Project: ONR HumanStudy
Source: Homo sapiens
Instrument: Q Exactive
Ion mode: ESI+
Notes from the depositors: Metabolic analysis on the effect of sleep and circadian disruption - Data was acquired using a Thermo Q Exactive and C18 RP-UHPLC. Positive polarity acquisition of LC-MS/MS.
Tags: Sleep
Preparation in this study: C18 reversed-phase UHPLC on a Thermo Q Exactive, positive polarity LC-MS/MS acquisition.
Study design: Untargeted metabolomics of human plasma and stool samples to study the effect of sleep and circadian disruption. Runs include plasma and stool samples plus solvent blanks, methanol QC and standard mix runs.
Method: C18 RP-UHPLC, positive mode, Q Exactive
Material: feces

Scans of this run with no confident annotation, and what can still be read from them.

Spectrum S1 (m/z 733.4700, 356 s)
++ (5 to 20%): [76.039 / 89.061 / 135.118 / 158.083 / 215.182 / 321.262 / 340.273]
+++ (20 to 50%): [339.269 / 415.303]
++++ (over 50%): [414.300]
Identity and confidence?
Low-mass fragments fit 89.061 C4H9O2+, 76.039 C2H6NO2+. No formula scored well. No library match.

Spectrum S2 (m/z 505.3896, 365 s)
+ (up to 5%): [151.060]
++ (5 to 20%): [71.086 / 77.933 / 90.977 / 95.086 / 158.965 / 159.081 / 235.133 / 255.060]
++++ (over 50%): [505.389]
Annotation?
Best ion formula, uncertain: C31H53O5+. Confidence 0.68.
Peak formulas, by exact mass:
71.086 C5H11+
95.086 C7H11+
151.060 C5H11O5+
159.081 C11H11O+
235.133 C14H19O3+
505.389 C31H53O5+ precursor

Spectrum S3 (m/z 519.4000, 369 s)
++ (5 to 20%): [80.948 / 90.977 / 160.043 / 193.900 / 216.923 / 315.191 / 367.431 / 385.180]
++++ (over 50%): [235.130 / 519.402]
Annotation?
Best ion formula, uncertain: C27H55N2O7+. Another ion of the same compound would help confirm this. Confidence 0.59.
Peak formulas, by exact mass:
235.130 C9H19N2O5+
519.402 C27H55N2O7+ precursor

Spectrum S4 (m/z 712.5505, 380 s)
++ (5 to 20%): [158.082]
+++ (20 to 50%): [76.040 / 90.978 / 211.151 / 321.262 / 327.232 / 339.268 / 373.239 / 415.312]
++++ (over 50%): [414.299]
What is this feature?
C44H74NO6+; most likely C44H73NO6 as [M+H]+. No structure assigned. Confidence 0.75.
Ranked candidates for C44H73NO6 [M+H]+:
0.31 CCCCCC=CCC=CCCCCCCCC(=O)OC1CCC2(C)C(CCC3C2CC(O)C2(C)C(C(C)CCC(=O)NCC(=O)O)CCC32)C1
0.69 not listed
Peak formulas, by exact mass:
76.040 C2H6NO2+
158.082 C7H12NO3+
321.262 C17H37O5+
327.232 C22H31O2+
339.268 C24H35O+
373.239 C23H33O4+
414.299 C26H40NO3+
